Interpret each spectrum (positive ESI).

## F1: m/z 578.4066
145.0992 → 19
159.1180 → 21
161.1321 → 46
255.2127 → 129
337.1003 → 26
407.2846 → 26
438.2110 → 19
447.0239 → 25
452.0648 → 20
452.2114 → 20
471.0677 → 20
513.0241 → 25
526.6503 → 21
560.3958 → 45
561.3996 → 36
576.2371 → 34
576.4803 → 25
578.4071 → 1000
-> Best ion formula, uncertain: C33H56NO7+. Observed at 208 s.

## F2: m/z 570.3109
255.2110 → 61 C19H27+
256.2120 → 59
337.1098 → 52 C17H21O5S+
353.1778 → 52 C19H29O4S+
354.1818 → 42
365.2905 → 48 C19H41O6+
395.3251 → 42
412.3250 → 173
413.3281 → 68
431.3358 → 81
454.3420 → 68
463.2491 → 56 C26H39O5S+
472.3437 → 55 C29H46NO4+
497.1054 → 43
510.2855 → 311 C27H44NO6S+
511.2843 → 61
512.3005 → 88 C27H46NO6S+
570.3085 → 1000 C29H48NO8S+ precursor
-> Best ion formula, uncertain: C29H48NO8S+. This scan alone may not settle the call. Confidence 0.78. Observed at 231 s.

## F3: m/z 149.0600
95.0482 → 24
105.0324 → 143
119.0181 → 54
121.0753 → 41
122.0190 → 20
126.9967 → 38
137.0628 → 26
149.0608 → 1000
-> Ion C9H9O2+, likely [M+H]+ of C9H8O2; structure open. Observed at 196 s.

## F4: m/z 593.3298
164.0684 → 121
205.0993 → 109
283.9272 → 121
285.1660 → 131 C22H21+
285.1828 → 144
337.0997 → 147
343.1657 → 1000 C19H23N2O4+
344.1711 → 802
345.1754 → 355
378.9939 → 118
434.5219 → 112
438.6983 → 112
467.2426 → 172 C28H35O6+
469.2471 → 163
470.2727 → 188 C31H36NO3+
554.2437 → 115
591.3115 → 441
593.3358 → 712 C33H45N4O6+ precursor
-> Ion C33H45N4O6+, likely [M+H]+ of C33H44N4O6; structure open. This scan alone may not settle the call. Confidence 0.71. Observed at 206 s.
Structure candidates for C33H44N4O6 [M+H]+, most likely first: 0.35 Urobilinogen, CCC1=C(C)C(Cc2[nH]c(Cc3[nH]c(CC4NC(=O)C(C)=C4CC)c(C)c3CCC(=O)O)c(CCC(=O)O)c2C)NC1=O | 0.05 CCC=C(C)C(Cc1[nH]c(C=C2N=C(CC3NC(=O)C(C)=C3CC)C(C)=C2CCC(=O)O)c(CCC(=O)O)c1C)NC=O | 0.04 CCC1=C(C)C(Cc2[nH]c(Cc3[nH]c(CC4NC(=O)C(CC)=C4C)c(C)c3CCC(=O)O)c(CCC(=O)O)c2C)NC1=O | 0.56 other

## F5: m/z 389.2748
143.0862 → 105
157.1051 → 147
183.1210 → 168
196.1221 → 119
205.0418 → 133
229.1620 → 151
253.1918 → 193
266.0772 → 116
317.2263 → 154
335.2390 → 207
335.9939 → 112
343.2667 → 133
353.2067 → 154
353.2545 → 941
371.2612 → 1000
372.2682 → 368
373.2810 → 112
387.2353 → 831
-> Neutral losses: 2 H2O to 353.2545. By mass alone: 143.0862 C11H11+. No confident formula. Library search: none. Observed at 216 s.

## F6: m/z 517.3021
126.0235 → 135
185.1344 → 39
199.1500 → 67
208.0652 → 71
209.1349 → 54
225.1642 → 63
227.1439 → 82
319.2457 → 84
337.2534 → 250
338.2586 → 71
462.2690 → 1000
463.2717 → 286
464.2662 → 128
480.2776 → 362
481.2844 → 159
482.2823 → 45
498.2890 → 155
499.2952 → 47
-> Formula candidates: C25H46N2O7P+ (score 0.17, explains 94%). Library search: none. Observed at 224 s.

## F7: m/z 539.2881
126.0264 → 189
148.0050 → 1000 C2H7NNaO3S+
149.0084 → 230
186.0769 → 171 C8H12NO4+
210.9199 → 180
337.0998 → 176 C17H18N2NaO2S+
377.2519 → 176 C23H37O2S+
395.2600 → 396
396.2629 → 180
413.2617 → 261
484.2484 → 824
485.2517 → 518
502.2575 → 288
503.2561 → 243
520.2737 → 414
521.2693 → 338
522.2662 → 248 C29H41NNaO4S+
539.2849 → 748
-> Best ion formula, uncertain: C29H44N2NaO4S+. This ion alone may not settle the call. Confidence 0.53. Observed at 227 s.

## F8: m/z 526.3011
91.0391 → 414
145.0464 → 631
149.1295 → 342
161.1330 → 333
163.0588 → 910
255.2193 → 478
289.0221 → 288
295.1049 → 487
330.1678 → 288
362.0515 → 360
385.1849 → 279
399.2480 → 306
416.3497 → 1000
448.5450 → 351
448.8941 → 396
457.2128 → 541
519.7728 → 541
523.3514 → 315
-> By mass alone: 161.1330 C12H17+, 91.0391 C3H7O3+. No confident formula. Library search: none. Observed at 208 s.

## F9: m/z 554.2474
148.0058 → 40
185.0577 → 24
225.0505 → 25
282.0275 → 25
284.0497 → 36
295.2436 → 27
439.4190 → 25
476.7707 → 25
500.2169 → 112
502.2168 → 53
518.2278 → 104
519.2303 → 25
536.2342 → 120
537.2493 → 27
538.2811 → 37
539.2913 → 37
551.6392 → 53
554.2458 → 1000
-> Neutral losses: H2O to 536.2342, 2 H2O to 518.2278, 3 H2O to 500.2169. Formula candidates: C27H35F3N3O6+ (score 0.10, explains 72%). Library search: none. Observed at 225 s.

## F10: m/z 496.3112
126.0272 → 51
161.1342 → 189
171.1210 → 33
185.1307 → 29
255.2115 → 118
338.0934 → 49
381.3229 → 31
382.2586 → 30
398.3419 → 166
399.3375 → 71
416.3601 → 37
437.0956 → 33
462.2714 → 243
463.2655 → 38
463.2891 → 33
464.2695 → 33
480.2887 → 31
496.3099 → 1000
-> Best ion formula, uncertain: C27H46NO5S+. This scan alone may not settle the call. Observed at 228 s.

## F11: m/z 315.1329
105.0321 → 186
114.9954 → 21
125.0165 → 22
136.9986 → 19
149.0600 → 1000 C9H9O2+
150.0655 → 131
151.0636 → 18
180.0976 → 16
196.0102 → 16
199.1227 → 18
220.1018 → 22
227.1227 → 45
252.0856 → 18
256.1192 → 16
256.8474 → 17
287.1432 → 38
292.1285 → 20
295.3145 → 19
-> Ion C17H19N2O4+, likely [M+H]+ of C17H18N2O4; structure open. This scan alone may not settle the call. Confidence 0.77. Observed at 228 s.
Structure candidates, most likely first: 0.29 C=CC1=C(C)C(=O)NC1=Cc1[nH]c(C=O)c(CCC(=O)O)c1C as [M+H]+ | 0.10 C=CC1=C(C)C(=Cc2[nH]c(C=O)c(CCC(=O)O)c2C)NC1=O as [M+H]+ | 0.04 CCC1=C(C)C(=O)NC1=Cc1[nH]c(C(=O)O)c(CCC(=O)O)c1C as [M+H-H2O]+ | 0.57 other

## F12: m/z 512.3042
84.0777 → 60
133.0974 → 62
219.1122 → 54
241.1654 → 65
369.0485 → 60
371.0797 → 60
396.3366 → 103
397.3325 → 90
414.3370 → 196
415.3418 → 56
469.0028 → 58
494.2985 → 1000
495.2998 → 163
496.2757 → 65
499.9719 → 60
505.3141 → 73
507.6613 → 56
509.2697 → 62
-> Best ion formula, uncertain: C27H46NO6S+. This scan alone may not settle the call. Observed at 199 s.

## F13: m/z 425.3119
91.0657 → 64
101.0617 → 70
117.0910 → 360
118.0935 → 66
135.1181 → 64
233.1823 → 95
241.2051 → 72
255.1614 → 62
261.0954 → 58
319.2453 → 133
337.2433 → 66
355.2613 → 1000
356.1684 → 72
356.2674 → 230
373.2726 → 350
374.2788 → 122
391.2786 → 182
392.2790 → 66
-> Best ion formula, uncertain: C21H45O8+. This scan alone may not settle the call. Some main peaks are unassigned, so the spectrum may be mixed. Observed at 234 s.

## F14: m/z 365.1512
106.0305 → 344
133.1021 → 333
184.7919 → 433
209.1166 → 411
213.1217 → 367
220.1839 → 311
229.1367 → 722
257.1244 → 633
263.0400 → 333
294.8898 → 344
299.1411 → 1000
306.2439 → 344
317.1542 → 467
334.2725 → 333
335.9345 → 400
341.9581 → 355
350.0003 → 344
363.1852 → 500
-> By mass alone: 133.1021 C10H13+. No confident formula. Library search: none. Observed at 223 s.

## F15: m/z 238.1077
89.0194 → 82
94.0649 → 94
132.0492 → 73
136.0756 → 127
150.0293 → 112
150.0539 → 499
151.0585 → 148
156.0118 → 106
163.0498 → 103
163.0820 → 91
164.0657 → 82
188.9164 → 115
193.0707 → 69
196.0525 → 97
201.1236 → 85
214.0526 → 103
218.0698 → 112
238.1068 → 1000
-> Ion C12H16NO4+, likely [M+H]+ of C12H15NO4; structure open. Observed at 209 s.

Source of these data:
Species: Homo sapiens
Acquired on: impact
Preparation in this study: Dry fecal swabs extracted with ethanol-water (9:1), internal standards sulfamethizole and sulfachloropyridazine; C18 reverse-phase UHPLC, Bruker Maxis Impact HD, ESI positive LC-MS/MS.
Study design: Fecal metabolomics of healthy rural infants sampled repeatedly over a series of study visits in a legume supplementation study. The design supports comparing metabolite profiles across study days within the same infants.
Material: feces
Time: day 12
Clinical group: healthy
Method: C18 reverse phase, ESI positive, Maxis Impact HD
Extract: ethanol-water (9:1)
Study: Malawi Legume Study
MassIVE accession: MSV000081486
